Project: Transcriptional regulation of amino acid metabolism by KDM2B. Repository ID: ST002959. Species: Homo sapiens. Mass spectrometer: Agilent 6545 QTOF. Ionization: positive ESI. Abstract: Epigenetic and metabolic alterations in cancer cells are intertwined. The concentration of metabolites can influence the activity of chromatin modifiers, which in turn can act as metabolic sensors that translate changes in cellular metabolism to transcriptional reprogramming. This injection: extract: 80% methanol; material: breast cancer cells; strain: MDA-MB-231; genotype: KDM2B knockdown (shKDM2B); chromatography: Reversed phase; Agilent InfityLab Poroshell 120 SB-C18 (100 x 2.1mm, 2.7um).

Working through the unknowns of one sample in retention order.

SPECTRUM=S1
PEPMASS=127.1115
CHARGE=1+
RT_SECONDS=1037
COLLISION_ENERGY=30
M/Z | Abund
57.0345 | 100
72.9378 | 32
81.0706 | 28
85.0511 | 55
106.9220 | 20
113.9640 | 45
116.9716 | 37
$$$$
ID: C8H15O+; most likely C8H14O as [M+H]+. No structure assigned.

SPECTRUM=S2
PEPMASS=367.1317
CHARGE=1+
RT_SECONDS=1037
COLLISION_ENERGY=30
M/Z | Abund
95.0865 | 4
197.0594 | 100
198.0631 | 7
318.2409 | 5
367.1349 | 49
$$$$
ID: Tentative composition C25H19O3+. Class: Benzene and substituted derivatives. Estimated probability 0.69.
Assigned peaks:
- 367.1349 C25H19O3+ (precursor)
- 197.0594 C13H9O2+
Ranked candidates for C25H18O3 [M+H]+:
- 28% bis(4-phenoxyphenyl)methanone, O=C(c1ccc(Oc2ccccc2)cc1)c1ccc(Oc2ccccc2)cc1
- 15% bis[4-(4-hydroxyphenyl)phenyl]methanone, O=C(c1ccc(-c2ccc(O)cc2)cc1)c1ccc(-c2ccc(O)cc2)cc1
- 7% bis(4-hydroxy-3-phenylphenyl)methanone, O=C(c1ccc(O)c(-c2ccccc2)c1)c1ccc(O)c(-c2ccccc2)c1
- 5% bis(4-hydroxy-2-phenylphenyl)methanone, O=C(c1ccc(O)cc1-c1ccccc1)c1ccc(O)cc1-c1ccccc1
- 45% not listed

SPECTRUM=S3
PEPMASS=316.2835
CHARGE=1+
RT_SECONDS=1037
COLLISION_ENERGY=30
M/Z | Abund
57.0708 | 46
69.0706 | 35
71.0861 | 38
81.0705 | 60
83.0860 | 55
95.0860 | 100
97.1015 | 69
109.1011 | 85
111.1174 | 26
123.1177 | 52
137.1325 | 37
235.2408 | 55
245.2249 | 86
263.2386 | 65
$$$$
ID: C18H38NO3+; most likely C18H34O3 as [M+NH4]+. No structure assigned. Estimated probability 0.77.
Assigned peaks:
- 263.2386 C18H31O+ (loss of 2 H2O + NH3)
- 137.1325 C10H17+
- 123.1177 C9H15+
- 111.1174 C8H15+
- 109.1011 C8H13+
- 97.1015 C7H13+
- 95.0860 C7H11+
- 83.0860 C6H11+
- 81.0705 C6H9+
- 71.0861 C5H11+
- 69.0706 C5H9+
- 57.0708 C4H9+
Ranked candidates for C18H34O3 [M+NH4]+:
- 30% FA 18:1+1O, CCCCCCCCC1OC1CCCCCCCC(=O)O
- 9% 10-Oxooctadecanoic acid, CCCCCCCCC(=O)CCCCCCCCC(=O)O
- 61% not listed

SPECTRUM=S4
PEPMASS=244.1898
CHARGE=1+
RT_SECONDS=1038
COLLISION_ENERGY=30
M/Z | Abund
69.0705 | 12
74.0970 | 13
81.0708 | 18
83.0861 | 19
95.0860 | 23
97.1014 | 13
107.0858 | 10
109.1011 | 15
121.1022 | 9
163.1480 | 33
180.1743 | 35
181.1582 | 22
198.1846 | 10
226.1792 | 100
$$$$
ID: C13H26NO3+; most likely C13H25NO3 as [M+H]+. No structure assigned. Estimated probability 0.95.
Assigned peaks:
- 180.1743 C12H22N+ (loss of CH2O2 + H2O)
- 163.1480 C12H19+ (loss of CH7NO3)
- 121.1022 C9H13+
- 109.1011 C8H13+
- 107.0858 C8H11+
- 97.1014 C7H13+
- 95.0860 C7H11+
- 83.0861 C6H11+
- 81.0708 C6H9+
- 74.0970 C4H12N+
- 69.0705 C5H9+
Ranked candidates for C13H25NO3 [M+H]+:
- 21% 13-amino-13-oxotridecanoic acid, NC(=O)CCCCCCCCCCCC(=O)O (in silico)
- 79% not listed

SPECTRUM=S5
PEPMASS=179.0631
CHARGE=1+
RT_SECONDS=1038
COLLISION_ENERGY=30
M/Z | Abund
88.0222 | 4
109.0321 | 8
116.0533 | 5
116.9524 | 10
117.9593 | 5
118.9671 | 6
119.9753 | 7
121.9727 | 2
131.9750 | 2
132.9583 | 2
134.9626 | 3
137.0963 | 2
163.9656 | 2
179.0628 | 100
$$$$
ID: Formula: undetermined. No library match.

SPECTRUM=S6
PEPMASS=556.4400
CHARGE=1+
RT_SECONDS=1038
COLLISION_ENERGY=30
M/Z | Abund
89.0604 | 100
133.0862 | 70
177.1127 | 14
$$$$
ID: [M+NH4]+ of C28H58O9; probably Octaethylene glycol monododecyl ether, CCCCCCCCCCCCOCCOCCOCCOCCOCCOCCOCCOCCO or a near isomer. Class: Organooxygen compounds. Estimated probability 0.71.
Assigned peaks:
- 177.1127 C8H17O4+
- 133.0862 C6H13O3+
- 89.0604 C4H9O2+
Ranked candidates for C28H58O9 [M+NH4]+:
- 71% Octaethylene glycol monododecyl ether, CCCCCCCCCCCCOCCOCCOCCOCCOCCOCCOCCOCCO
- 29% not listed

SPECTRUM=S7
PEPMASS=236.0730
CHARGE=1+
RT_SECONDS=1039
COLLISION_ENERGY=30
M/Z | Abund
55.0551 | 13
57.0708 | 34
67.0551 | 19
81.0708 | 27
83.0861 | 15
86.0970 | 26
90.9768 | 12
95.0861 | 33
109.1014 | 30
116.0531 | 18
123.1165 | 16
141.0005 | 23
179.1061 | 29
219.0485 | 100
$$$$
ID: Tentative composition C12H14NO2S+. Estimated probability 0.79.
Assigned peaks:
- 219.0485 C12H11O2S+ (loss of NH3)
- 141.0005 C6H5O2S+ (loss of C6H9N)
- 95.0861 C7H11+
- 83.0861 C6H11+
- 81.0708 C6H9+
- 67.0551 C5H7+
- 57.0708 C4H9+
- 55.0551 C4H7+
Ranked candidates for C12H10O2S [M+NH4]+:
- 49% Diphenylsulfone, O=S(=O)(c1ccccc1)c1ccccc1
- 51% not listed

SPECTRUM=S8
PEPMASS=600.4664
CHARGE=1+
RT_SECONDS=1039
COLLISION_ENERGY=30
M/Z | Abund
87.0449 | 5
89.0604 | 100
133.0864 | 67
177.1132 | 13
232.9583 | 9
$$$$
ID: [M+NH4]+ of C30H62O10; probably Polidocanol, CCCCCCCCCCCCOCCOCCOCCOCCOCCOCCOCCOCCOCCO or a near isomer. Estimated probability 0.87.
Assigned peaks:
- 177.1132 C8H17O4+
- 133.0864 C6H13O3+
- 89.0604 C4H9O2+
- 87.0449 C4H7O2+
Ranked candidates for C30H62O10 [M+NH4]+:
- 87% Polidocanol, CCCCCCCCCCCCOCCOCCOCCOCCOCCOCCOCCOCCOCCO
- 13% not listed

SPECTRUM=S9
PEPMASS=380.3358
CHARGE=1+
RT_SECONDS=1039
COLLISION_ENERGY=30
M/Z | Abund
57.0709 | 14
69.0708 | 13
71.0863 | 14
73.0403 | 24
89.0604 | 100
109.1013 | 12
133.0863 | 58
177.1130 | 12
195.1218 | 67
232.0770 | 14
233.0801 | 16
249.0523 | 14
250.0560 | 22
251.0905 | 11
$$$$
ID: [M+NH4]+ of C20H42O5; probably 3,6,9,12-Tetraoxatetracosan-1-ol, CCCCCCCCCCCCOCCOCCOCCOCCO or a near isomer. Class: Organooxygen compounds. Estimated probability 0.75.
Assigned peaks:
- 109.1013 C8H13+
- 71.0863 C5H11+
- 69.0708 C5H9+
- 57.0709 C4H9+
Ranked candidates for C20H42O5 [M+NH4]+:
- 44% 3,6,9,12-Tetraoxatetracosan-1-ol, CCCCCCCCCCCCOCCOCCOCCOCCO
- 56% not listed

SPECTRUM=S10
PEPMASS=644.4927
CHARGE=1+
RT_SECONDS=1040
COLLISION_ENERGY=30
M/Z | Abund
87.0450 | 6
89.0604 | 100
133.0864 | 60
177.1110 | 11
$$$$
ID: C32H70NO11+; most likely C32H66O11 as [M+NH4]+. No structure assigned. Class: Organooxygen compounds. Estimated probability 0.88.
Assigned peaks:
- 133.0864 C6H13O3+
- 89.0604 C4H9O2+
- 87.0450 C4H7O2+
Ranked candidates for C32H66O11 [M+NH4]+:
- 37% CCCCCCCCCCCCOCCOCCOCCOCCOCCOCCOCCOCCOCCOCCO
- 6% CC(C)CC(C)CC(CC(C)C)OCCOCCOCCOCCOCCOCCOCCOCCOCCOCCO
- 4% CCCCCCCCCCC(C)OCCOCCOCCOCCOCCOCCOCCOCCOCCOCCO (in silico)
- 53% not listed

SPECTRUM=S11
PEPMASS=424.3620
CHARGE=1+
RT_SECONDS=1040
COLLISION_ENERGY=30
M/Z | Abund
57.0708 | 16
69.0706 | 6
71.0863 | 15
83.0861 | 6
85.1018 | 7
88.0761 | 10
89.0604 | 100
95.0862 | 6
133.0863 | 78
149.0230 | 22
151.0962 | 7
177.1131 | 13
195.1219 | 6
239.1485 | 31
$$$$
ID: [M+NH4]+ of C22H46O6; probably Laureth-5, CCCCCCCCCCCCOCCOCCOCCOCCOCCO or a near isomer. Estimated probability 0.78.
Assigned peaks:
- 151.0962 C6H15O4+
- 95.0862 C7H11+
- 85.1018 C6H13+
- 83.0861 C6H11+
- 71.0863 C5H11+
- 69.0706 C5H9+
- 57.0708 C4H9+
Ranked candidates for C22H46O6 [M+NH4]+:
- 24% Laureth-5, CCCCCCCCCCCCOCCOCCOCCOCCOCCO
- 16% CCCCCCCCCCC(C)OCCOCCOCCOCCOCCO
- 5% CCCCCCCCCC(CC)OCCOCCOCCOCCOCCO
- 4% CCCCCCCC(CCCC)OCCOCCOCCOCCOCCO
- 51% not listed

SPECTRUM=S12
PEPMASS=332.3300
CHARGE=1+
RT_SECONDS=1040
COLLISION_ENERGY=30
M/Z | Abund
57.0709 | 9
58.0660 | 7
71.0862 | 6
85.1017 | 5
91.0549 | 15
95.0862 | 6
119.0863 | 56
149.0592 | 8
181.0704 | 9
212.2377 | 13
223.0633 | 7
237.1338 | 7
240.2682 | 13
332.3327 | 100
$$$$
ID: Tentative composition C23H42N+. Estimated probability 0.86.
Assigned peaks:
- 332.3327 C23H42N+ (precursor)
- 212.2377 C14H30N+
- 119.0863 C9H11+
- 95.0862 C7H11+
- 91.0549 C7H7+
- 85.1017 C6H13+
- 71.0862 C5H11+
- 58.0660 C3H8N+
- 57.0709 C4H9+

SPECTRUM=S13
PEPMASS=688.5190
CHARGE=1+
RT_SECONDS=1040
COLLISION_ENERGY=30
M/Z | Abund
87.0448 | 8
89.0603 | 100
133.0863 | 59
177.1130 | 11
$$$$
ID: C34H74NO12+; most likely C34H70O12 as [M+NH4]+. No structure assigned. Estimated probability 0.87.
Assigned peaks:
- 177.1130 C8H17O4+
- 133.0863 C6H13O3+
- 89.0603 C4H9O2+
- 87.0448 C4H7O2+
Ranked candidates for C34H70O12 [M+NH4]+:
- 36% CCCCCCCCCCCCOCCOCCOCCOCCOCCOCCOCCOCCOCCOCCOCCO
- 4% CCCCCCCCCCC(C)OCCOCCOCCOCCOCCOCCOCCOCCOCCOCCOCCO (in silico)
- 60% not listed

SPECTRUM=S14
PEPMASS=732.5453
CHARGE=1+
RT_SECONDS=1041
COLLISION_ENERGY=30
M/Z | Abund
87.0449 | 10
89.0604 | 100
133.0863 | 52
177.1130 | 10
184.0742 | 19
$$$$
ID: Tentatively CCCCCCCCCCCCOCCOCCOCCOCCOCCOCCOCCOCCOCCOCCOCCOCCO or a related isomer (C36H74O13, [M+NH4]+). Estimated probability 0.59.
Assigned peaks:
- 184.0742 C9H12O4+•
- 177.1130 C8H17O4+
- 133.0863 C6H13O3+
- 89.0604 C4H9O2+
- 87.0449 C4H7O2+
Ranked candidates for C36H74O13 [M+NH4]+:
- 59% CCCCCCCCCCCCOCCOCCOCCOCCOCCOCCOCCOCCOCCOCCOCCOCCO
- 3% CCCCCCCCCCCCC(O)COCCOCCOCCOCCOCCOCCOCCOCCOCCOCCOCCO
- 38% not listed

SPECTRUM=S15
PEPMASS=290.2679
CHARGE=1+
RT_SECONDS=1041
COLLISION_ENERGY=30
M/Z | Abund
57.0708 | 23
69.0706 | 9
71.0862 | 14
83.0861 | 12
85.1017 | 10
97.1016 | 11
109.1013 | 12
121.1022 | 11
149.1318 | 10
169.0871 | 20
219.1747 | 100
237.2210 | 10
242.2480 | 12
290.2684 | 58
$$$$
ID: Tentative composition C16H36NO3+. Another ion of the same compound would help confirm this.

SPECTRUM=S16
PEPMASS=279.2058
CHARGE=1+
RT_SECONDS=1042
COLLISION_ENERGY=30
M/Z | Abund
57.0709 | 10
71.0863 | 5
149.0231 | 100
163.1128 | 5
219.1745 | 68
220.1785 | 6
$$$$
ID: C16H27N2O2+; most likely C16H26N2O2 as [M+H]+. No structure assigned. Much of the strong signal is not assigned to this ion.

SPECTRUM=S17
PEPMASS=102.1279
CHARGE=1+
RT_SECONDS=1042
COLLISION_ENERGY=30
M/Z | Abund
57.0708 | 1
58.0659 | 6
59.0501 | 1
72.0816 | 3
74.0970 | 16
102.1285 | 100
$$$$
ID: [M+H]+ of C6H15N, probably Triethylamine, CCN(CC)CC. Estimated probability 0.77.
Assigned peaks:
- 102.1285 C6H16N+ (precursor)
- 74.0970 C4H12N+ (loss of C2H4)
- 72.0816 C4H10N+ (loss of C2H6)
- 58.0659 C3H8N+ (loss of C3H8)
- 57.0708 C4H9+ (loss of C2H7N)
Ranked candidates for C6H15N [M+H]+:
- 77% Triethylamine, CCN(CC)CC
- 23% not listed

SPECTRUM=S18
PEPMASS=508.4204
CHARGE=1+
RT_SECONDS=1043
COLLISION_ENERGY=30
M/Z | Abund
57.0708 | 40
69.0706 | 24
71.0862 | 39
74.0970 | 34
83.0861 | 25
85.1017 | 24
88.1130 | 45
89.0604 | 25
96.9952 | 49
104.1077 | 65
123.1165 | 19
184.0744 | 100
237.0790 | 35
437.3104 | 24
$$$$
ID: Small ions: 104.1077 C5H14NO+, 89.0604 C4H9O2+, 85.1017 C6H13+, 83.0861 C6H11+, 74.0970 C4H12N+, 71.0862 C5H11+, 69.0706 C5H9+. Possible markers: 104.1077 (choline), 89.0604 (polyethylene glycol unit). Formula: undetermined. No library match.

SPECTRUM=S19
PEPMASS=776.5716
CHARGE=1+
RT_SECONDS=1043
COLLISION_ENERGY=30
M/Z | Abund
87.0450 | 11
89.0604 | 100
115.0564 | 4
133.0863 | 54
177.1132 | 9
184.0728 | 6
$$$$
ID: Tentative composition C38H82NO14+. Estimated probability 0.50.
Assigned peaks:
- 177.1132 C8H17O4+
- 133.0863 C6H13O3+
- 89.0604 C4H9O2+
- 87.0450 C4H7O2+
Ranked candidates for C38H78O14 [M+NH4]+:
- 42% CCCCCCCCCCCCOCCOCCOCCOCCOCCOCCOCCOCCOCCOCCOCCOCCOCCO
- 58% not listed

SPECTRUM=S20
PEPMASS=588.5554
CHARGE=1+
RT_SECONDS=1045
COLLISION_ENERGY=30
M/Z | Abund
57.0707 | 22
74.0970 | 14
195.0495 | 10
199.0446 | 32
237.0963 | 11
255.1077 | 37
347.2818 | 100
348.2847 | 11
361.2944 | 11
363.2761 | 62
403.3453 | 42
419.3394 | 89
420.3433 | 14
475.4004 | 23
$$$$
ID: Small ions: 74.0970 C4H12N+. Formula: undetermined. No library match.

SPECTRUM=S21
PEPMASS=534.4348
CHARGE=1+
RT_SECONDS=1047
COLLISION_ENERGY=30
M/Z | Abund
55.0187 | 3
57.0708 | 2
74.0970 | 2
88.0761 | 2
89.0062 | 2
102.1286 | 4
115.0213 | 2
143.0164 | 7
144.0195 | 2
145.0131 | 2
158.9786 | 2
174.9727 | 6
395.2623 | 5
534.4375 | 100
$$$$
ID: Small ions: 102.1286 C6H16N+, 88.0761 C4H10NO+, 74.0970 C4H12N+. Formula: undetermined. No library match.

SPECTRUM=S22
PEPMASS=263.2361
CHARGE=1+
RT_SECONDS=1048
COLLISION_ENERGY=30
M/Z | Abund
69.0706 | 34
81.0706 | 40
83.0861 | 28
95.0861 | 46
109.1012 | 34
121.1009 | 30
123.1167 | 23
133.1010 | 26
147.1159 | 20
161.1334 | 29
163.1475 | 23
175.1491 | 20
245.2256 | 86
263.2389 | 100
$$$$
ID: Ion formula C18H31O+; adduct and structure open. Estimated probability 1.00.
Assigned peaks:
- 263.2389 C18H31O+ (precursor)
- 175.1491 C13H19+ (loss of C5H12O)
- 161.1334 C12H17+
- 133.1010 C10H13+
- 123.1167 C9H15+
- 121.1009 C9H13+
- 109.1012 C8H13+
- 95.0861 C7H11+
- 83.0861 C6H11+
- 81.0706 C6H9+
- 69.0706 C5H9+

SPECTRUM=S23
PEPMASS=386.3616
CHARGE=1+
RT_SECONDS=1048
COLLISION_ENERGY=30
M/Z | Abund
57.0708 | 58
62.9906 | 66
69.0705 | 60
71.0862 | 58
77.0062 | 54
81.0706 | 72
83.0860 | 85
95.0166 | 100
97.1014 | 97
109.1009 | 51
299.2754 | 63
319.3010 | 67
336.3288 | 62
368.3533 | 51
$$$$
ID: Tentative composition C23H48NO3+. Estimated probability 0.78.
Assigned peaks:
- 368.3533 C23H46NO2+ (loss of H2O)
- 319.3010 C22H39O+ (loss of CH9NO2)
- 109.1009 C8H13+
- 97.1014 C7H13+
- 83.0860 C6H11+
- 81.0706 C6H9+
- 71.0862 C5H11+
- 69.0705 C5H9+
- 57.0708 C4H9+

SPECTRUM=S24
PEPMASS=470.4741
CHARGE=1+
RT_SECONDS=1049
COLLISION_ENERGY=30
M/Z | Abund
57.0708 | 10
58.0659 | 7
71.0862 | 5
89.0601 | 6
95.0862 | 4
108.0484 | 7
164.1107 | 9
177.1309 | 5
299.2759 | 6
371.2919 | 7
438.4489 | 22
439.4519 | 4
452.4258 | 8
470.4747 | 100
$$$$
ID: Small ions: 95.0862 C7H11+, 89.0601 C4H9O2+, 71.0862 C5H11+. Possible markers: 89.0601 (polyethylene glycol unit). Formula: undetermined. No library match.

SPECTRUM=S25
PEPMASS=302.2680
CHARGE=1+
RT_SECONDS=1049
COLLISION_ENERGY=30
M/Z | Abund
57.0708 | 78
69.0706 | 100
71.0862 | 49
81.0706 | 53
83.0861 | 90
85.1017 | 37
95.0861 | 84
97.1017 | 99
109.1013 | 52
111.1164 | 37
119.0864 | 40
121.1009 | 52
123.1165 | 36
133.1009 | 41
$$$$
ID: C17H36NO3+; most likely C17H32O3 as [M+NH4]+. No structure assigned. Estimated probability 0.77.
Assigned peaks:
- 133.1009 C10H13+
- 123.1165 C9H15+
- 121.1009 C9H13+
- 119.0864 C9H11+
- 111.1164 C8H15+
- 109.1013 C8H13+
- 97.1017 C7H13+
- 95.0861 C7H11+
- 85.1017 C6H13+
- 83.0861 C6H11+
- 81.0706 C6H9+
- 71.0862 C5H11+
- 69.0706 C5H9+
- 57.0708 C4H9+

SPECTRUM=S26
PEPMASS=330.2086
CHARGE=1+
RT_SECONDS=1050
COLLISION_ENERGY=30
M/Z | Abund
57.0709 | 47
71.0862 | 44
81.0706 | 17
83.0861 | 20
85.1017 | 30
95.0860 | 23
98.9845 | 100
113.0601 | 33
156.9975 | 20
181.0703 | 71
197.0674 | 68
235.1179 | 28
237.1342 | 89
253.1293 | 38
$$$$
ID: Small ions: 113.0601 C6H9O2+, 95.0860 C7H11+, 85.1017 C6H13+, 83.0861 C6H11+, 81.0706 C6H9+, 71.0862 C5H11+. Formula: undetermined. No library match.

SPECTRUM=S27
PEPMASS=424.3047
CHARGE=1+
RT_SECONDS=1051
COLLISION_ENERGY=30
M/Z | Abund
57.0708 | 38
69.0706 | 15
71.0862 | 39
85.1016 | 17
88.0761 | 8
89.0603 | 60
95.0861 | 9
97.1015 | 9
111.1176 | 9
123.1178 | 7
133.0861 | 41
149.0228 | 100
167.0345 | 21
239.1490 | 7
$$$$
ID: Tentative composition C24H42NO5+. This spectrum alone may not be enough to confirm it. Estimated probability 0.54.
Assigned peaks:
- 167.0345 C8H7O4+
- 149.0228 C8H5O3+
- 123.1178 C9H15+
- 111.1176 C8H15+
- 97.1015 C7H13+
- 95.0861 C7H11+
- 85.1016 C6H13+
- 71.0862 C5H11+
- 69.0706 C5H9+
- 57.0708 C4H9+

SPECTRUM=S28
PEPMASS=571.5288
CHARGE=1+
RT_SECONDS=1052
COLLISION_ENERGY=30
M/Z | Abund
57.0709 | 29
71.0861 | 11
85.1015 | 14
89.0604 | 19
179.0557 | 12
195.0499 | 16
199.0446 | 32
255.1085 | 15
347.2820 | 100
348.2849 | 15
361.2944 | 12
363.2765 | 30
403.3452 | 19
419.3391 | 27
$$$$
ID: Small ions: 89.0604 C4H9O2+, 85.1015 C6H13+, 71.0861 C5H11+. Possible markers: 89.0604 (polyethylene glycol unit). Formula: undetermined. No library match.

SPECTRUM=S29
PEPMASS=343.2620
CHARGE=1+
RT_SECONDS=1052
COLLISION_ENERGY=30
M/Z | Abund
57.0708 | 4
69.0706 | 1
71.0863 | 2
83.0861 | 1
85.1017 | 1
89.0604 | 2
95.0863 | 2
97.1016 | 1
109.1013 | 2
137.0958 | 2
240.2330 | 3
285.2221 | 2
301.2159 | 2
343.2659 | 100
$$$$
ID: Tentative composition C23H35O2+. Estimated probability 0.56.
Assigned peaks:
- 343.2659 C23H35O2+ (precursor)
- 285.2221 C20H29O+ (loss of C3H6O)
- 137.0958 C9H13O+
- 109.1013 C8H13+
- 97.1016 C7H13+
- 95.0863 C7H11+
- 85.1017 C6H13+
- 83.0861 C6H11+
- 71.0863 C5H11+
- 69.0706 C5H9+
- 57.0708 C4H9+
